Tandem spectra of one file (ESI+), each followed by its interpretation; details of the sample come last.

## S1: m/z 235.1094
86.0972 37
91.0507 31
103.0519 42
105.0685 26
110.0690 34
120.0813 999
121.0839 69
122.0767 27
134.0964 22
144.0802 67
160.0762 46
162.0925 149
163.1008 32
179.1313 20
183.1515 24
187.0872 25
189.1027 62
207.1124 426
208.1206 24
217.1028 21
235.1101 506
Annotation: Mass differences fit CO to 207.1124. Ranked ion formulas (unconfirmed): C12H15N2O3+, score 0.65. The first would be C12H14N2O3 as [M+H]+. Under C12H15N2O3+: fragments: 207.1124 C11H15N2O2+, 189.1027 C11H13N2O+, 162.0925 C10H12NO+, 160.0762 C10H10NO+, 144.0802 C10H10N+, 120.0813 C8H10N+. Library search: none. Retention 66 s.

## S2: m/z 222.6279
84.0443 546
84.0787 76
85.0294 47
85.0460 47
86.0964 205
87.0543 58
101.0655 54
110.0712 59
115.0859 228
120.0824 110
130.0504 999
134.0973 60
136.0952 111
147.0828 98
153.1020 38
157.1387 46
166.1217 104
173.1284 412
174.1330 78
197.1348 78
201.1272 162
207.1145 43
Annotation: No confident formula. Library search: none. Retention 74 s.

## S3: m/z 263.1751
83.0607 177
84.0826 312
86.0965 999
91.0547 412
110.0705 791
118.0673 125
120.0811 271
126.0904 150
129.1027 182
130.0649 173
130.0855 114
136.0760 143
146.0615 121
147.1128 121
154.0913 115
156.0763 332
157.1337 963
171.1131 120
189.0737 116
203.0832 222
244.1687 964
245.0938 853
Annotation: Low-mass fragments fit 120.0811 C8H10N+, 91.0547 C7H7+, 86.0965 C5H12N+, 83.0607 C4H7N2+. Commonly read as 120.0811 (phenylalanine immonium), 91.0547 (benzyl or tropylium), 86.0965 (leucine or isoleucine immonium), though other structures fit. No confident formula. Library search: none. Retention 72 s.

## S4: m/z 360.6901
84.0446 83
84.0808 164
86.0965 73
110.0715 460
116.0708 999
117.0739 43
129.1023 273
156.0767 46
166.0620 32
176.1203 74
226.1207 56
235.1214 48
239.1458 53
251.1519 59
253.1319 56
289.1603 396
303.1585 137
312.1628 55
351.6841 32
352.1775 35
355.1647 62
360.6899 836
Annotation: Low-mass fragments fit 116.0708 C5H10NO2+, 86.0965 C5H12N+, 84.0808 C5H10N+, 84.0446 C4H6NO+. Commonly read as 84.0808 (lysine or pipecolate immonium), though other structures fit. No confident formula. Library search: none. Retention 79 s.

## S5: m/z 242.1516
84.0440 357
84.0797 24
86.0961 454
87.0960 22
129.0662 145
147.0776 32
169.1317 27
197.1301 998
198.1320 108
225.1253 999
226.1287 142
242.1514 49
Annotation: Composition C11H20N3O3+; not identified further. Retention 66 s.

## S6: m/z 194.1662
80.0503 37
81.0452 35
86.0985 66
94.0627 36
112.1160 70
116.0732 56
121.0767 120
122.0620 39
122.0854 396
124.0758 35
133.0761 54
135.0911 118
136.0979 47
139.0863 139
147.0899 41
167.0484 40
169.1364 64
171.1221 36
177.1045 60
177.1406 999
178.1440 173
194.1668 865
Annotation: Composition C11H20N3+; not identified further. A better scan would help confirm this. Retention 77 s.

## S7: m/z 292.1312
84.0803 62 C5H10N+
86.0967 64 C5H12N+
110.0715 55 C5H8N3+
115.0562 71
118.0659 157 C8H8N+
120.0818 91 C8H10N+
130.0652 176 C9H8N+
132.0830 127
136.0758 116 C8H10NO+
143.0736 89
144.0798 221 C10H10N+
146.0603 391 C9H8NO+
159.0947 176
170.0629 120
182.0806 58 C9H12NO3+
188.0721 999 C11H10NO2+
189.0766 112
205.0983 738 C11H13N2O2+
206.1026 102
245.0996 47
246.1263 89
292.1320 419
Annotation: Likely NC(CO)C(=O)NC(Cc1c[nH]c2ccccc12)C(=O)O or a close isomer (C14H17N3O4, [M+H]+). Class: Carboxylic acids and derivatives. Estimated probability 0.73. Retention 72 s.
Ranked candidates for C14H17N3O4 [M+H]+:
- NC(CO)C(=O)NC(Cc1c[nH]c2ccccc12)C(=O)O 73%
- NC(COC(=O)C(N)Cc1c[nH]c2ccccc12)C(=O)O 4%
- none of these 23%

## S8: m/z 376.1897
86.0962 145 C5H12N+
116.0705 256 C5H10NO2+
129.1024 78 C6H13N2O+
136.0759 312 C8H10NO+
143.1185 84 C7H15N2O+
157.0979 72 C7H13N2O2+
171.1129 136 C8H15N2O2+
205.1191 139 C8H17N2O4+
225.1621 21
233.1300 999
234.1331 76
261.1251 521
262.1360 58 C17H16N3+
270.1841 89 C18H24NO+
279.1351 172 C14H19N2O4+
280.1382 29
376.1918 124
Annotation: Likely Pro-Tyr-Pro, O=C(NC(Cc1ccc(O)cc1)C(=O)N1CCCC1C(=O)O)C1CCCN1 or a close isomer (C19H25N3O5, [M+H]+). Estimated probability 0.71. Retention 63 s.
Ranked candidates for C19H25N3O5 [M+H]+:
- Pro-Tyr-Pro, O=C(NC(Cc1ccc(O)cc1)C(=O)N1CCCC1C(=O)O)C1CCCN1 71%
- none of these 29%

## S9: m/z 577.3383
84.0807 216 C5H10N+
101.1079 41 C5H13N2+
120.0818 35 C8H10N+
129.1021 245 C6H13N2O+
182.1309 35
183.1490 67 C10H19N2O+
200.1401 39
203.1030 30
217.1349 47 C13H17N2O+
245.1284 42 C14H17N2O2+
279.1370 347
280.1409 45
281.1981 57
282.1838 34 C19H24NO+
299.2104 340 C19H27N2O+
300.2137 62
330.2038 35
331.1637 33
378.2047 57 C19H28N3O5+
428.2184 51 C23H30N3O5+
575.2874 100
577.3392 999 C28H45N6O7+ (precursor)
Annotation: Ion C28H45N6O7+, likely [M+H]+ of C28H44N6O7; structure open. Estimated probability 0.80. Retention 77 s.

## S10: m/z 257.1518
82.0648 64 C5H8N+
84.0435 68 C4H6NO+
84.0814 99 C5H10N+
86.0962 183 C5H12N+
100.0759 380 C5H10NO+
110.0717 95
110.0951 218 C7H12N+
127.0858 111 C6H11N2O+
128.1080 53 C7H14NO+
129.0994 54
130.0497 86 C5H8NO3+
130.0861 51 C6H12NO2+
155.0813 74 C7H11N2O2+
156.0763 106
172.1196 52
185.1294 45 C9H17N2O2+
211.1435 161 C11H19N2O2+
229.1569 999
230.1565 116
239.1407 71 C12H19N2O3+
251.1477 58
257.1485 249 C12H21N2O4+ (precursor)
Annotation: Ion formula probably C12H21N2O4+. Estimated probability 0.58. Retention 69 s.

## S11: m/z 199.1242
79.0540 25
86.0955 24
103.0551 29
105.0702 999 C8H9+
106.0738 56
153.0671 64
199.1243 707 C13H15N2+ (precursor)
Annotation: [M]+ of C13H15N2; best candidate, uncertain: 1-[(3-methylphenyl)methyl]pyridin-1-ium-2-amine, Cc1cccc(C[n+]2ccccc2N)c1. Class: Benzene and substituted derivatives. Estimated probability 0.65. Retention 76 s.
Ranked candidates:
- 1-[(3-methylphenyl)methyl]pyridin-1-ium-2-amine, Cc1cccc(C[n+]2ccccc2N)c1 as [M]+ 65%
- 1-[(3-methylphenyl)methyl]pyridin-4-imine, Cc1cccc(Cn2ccc(=N)cc2)c1 as [M]+ 10%
- none of these 25%

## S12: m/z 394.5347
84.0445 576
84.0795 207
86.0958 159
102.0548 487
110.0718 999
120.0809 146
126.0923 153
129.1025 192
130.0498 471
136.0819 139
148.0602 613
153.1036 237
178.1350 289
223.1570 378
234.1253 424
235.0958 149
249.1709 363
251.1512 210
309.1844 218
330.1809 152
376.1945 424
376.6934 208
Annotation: Low-mass fragments fit 126.0923 C7H12NO+, 120.0809 C8H10N+, 102.0548 C4H8NO2+, 86.0958 C5H12N+, 84.0795 C5H10N+, 84.0445 C4H6NO+. Commonly read as 86.0958 (leucine or isoleucine immonium), 84.0795 (lysine or pipecolate immonium), 84.0445 (glutamate or glutamine fragment), though other structures fit. No confident formula. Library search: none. Retention 70 s.

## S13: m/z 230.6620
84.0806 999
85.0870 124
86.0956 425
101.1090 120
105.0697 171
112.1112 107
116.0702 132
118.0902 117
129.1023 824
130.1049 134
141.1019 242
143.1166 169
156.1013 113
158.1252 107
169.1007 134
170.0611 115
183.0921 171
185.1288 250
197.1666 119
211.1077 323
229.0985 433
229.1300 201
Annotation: No confident formula. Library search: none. Retention 78 s.

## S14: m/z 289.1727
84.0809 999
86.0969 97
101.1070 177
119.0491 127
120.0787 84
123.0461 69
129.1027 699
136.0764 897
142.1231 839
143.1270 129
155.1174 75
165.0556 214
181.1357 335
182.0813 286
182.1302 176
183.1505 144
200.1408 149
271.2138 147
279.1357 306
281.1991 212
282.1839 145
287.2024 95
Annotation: Low-mass fragments fit 101.1070 C5H13N2+, 86.0969 C5H12N+, 84.0809 C5H10N+. Commonly read as 84.0809 (lysine or pipecolate immonium), though other structures fit. No confident formula. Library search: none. Retention 78 s.

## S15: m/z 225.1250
84.0444 331 C4H6NO+
84.0778 101
86.0974 592 C5H12N+
117.0712 98 C9H9+
124.0420 43
129.0675 119
134.0968 399 C9H12N+
135.1008 56
141.0642 38
143.0742 69
144.0376 40
144.0804 999 C10H10N+
145.0847 72
161.1080 417 C10H13N2+
163.0920 42
177.1039 94
180.0985 45
195.1159 39
197.1294 699 C10H17N2O2+
198.1307 55
207.1180 43
225.1240 590 C11H17N2O3+ (precursor)
Annotation: Ion C11H17N2O3+, likely [M+H]+ of C11H16N2O3; structure open. Estimated probability 0.70. Retention 68 s.
Ranked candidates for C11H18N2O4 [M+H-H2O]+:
- Pyroglutamylleucine, CC(C)CC(NC(=O)C1CCC(=O)N1)C(=O)O 17%
- CC(C)CC1NC(=O)C(CCC(=O)O)NC1=O 6%
- 3-(5-butan-2-yl-3,6-dioxopiperazin-2-yl)propanoic acid, CCC(C)C1NC(=O)C(CCC(=O)O)NC1=O 4%
- none of these 73%

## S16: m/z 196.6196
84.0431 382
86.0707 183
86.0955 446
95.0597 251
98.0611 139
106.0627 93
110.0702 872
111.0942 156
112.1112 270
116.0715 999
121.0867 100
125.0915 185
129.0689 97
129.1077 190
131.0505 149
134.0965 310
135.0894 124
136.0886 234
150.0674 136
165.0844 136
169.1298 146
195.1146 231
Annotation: No confident formula. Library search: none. Retention 70 s.

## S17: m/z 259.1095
84.0448 381 C4H6NO+
84.0823 147
86.0965 207
91.0545 134 C7H7+
103.0525 45 C8H7+
120.0817 999 C8H10N+
121.0881 82
129.1027 78
132.0811 59 C9H10N+
146.0601 188 C9H8NO+
147.1133 57
156.0764 77
175.0851 88 C10H11N2O+
175.1203 45
186.0948 87
188.0716 196 C11H10NO2+
203.0817 78 C11H11N2O2+
215.1217 80
231.1143 449 C13H15N2O2+
232.1175 73
245.0953 150
259.1084 81 C14H15N2O3+ (precursor)
Annotation: Ion formula probably C14H15N2O3+. Estimated probability 0.64. Retention 75 s.

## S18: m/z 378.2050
84.0816 37
86.0962 45 C5H12N+
91.0539 48 C7H7+
110.0718 51 C5H8N3+
116.0710 999 C5H10NO2+
117.0743 46
119.0498 51 C8H7O+
120.0824 28
129.1032 33
136.0757 993 C8H10NO+
137.0795 96
169.1387 31
173.0917 22
215.1442 30
230.1164 36
235.1461 951 C18H19+
236.1488 107
263.1399 364 C14H19N2O3+
264.1450 56
279.1349 146 C14H19N2O4+
378.2105 25
Annotation: Tentatively Tyr-Val-Pro, CC(C)C(NC(=O)C(N)Cc1ccc(O)cc1)C(=O)N1CCCC1C(=O)O or a related isomer (C19H27N3O5, [M+H]+). Class: Carboxylic acids and derivatives. Estimated probability 0.52. Retention 79 s.
Ranked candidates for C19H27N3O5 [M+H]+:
- Val-Tyr-Pro, CC(C)C(N)C(=O)NC(Cc1ccc(O)cc1)C(=O)N1CCCC1C(=O)O 27%
- Tyr-Val-Pro, CC(C)C(NC(=O)C(N)Cc1ccc(O)cc1)C(=O)N1CCCC1C(=O)O 20%
- none of these 53%

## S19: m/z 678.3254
147.0765 67 C5H11N2O3+
165.0787 49
189.0781 80
190.0623 205
191.0670 26
193.0746 62 C13H9N2+
217.0737 102
218.0591 37
235.0840 582
236.0869 83
244.1303 256
294.1211 73
304.1063 394
305.1087 51
322.1160 252
323.1196 33
389.1955 39
407.2067 65
417.1909 70
435.2024 231
436.2064 41
678.3254 999 C29H44N9O10+ (precursor)
Annotation: Ion formula probably C29H44N9O10+. Estimated probability 0.84. Retention 79 s.

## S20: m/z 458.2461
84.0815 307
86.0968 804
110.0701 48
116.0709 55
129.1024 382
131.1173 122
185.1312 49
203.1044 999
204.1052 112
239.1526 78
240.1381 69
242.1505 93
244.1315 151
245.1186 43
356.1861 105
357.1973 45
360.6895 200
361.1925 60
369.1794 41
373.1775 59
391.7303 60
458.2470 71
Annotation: Ion formula probably C24H33N4O5+. The selected precursor is its M+1 isotope peak. Estimated probability 0.62. Retention 78 s.

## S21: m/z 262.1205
86.0974 999 C5H12N+
91.0550 256 C7H7+
110.0724 317
118.0656 239 C8H8N+
120.0816 346 C8H10N+
130.0669 248
132.0807 402 C9H10N+
144.0811 378 C10H10N+
146.0603 591 C9H8NO+
147.1125 189
156.0764 379 C6H10N3O2+
157.1341 751
170.0604 223 C11H8NO+
171.1129 296
188.0716 935 C11H10NO2+
189.0765 197
203.0827 177 C11H11N2O2+
205.0988 589 C11H13N2O2+
216.1147 367 C12H14N3O+
244.1664 550
245.0946 585
262.1225 250
Annotation: Tentatively Glycyl-tryptophan, NCC(=O)NC(Cc1c[nH]c2ccccc12)C(=O)O or a related isomer (C13H15N3O3, [M+H]+). Class: Carboxylic acids and derivatives. Estimated probability 0.65. Retention 78 s.
Ranked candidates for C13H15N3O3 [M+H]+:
- Glycyl-tryptophan, NCC(=O)NC(Cc1c[nH]c2ccccc12)C(=O)O 65%
- none of these 35%

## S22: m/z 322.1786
120.0809 999 C8H10N+
121.0839 71
219.1508 574 C13H19N2O+
220.1537 71
223.1098 582
224.1122 59
247.1455 183 C14H19N2O2+
248.1484 24
322.1811 29
Annotation: Likely Val-Phe-Gly, CC(C)C(N)C(=O)NC(Cc1ccccc1)C(=O)NCC(=O)O or a close isomer (C16H23N3O4, [M+H]+). Class: Polypeptides. Estimated probability 0.79. Retention 70 s.
Ranked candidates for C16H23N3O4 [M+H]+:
- Val-Phe-Gly, CC(C)C(N)C(=O)NC(Cc1ccccc1)C(=O)NCC(=O)O 79%
- none of these 21%

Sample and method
Organism listed for the study: Escherichia coli
Acquired on: maXis 4G
This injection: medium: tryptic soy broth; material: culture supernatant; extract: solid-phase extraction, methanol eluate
Dataset: AMG Bloom Attack
